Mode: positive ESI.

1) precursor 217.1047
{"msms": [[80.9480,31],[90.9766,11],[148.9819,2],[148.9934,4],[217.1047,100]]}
Likely inorganic or metal-containing ion. This scan alone may not settle the call. Eluted at 581 s.

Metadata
Organism: Homo sapiens
MS platform: Q Exactive
Study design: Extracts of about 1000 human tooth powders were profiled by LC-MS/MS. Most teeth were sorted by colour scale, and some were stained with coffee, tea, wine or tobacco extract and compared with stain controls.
Clinical group: no disease reported
Method: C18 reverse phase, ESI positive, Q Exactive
Material: tooth powder
Extract: methanol-water (1:1)
Data set: phase2 1000 teeth
Keywords: Teeth, Stains
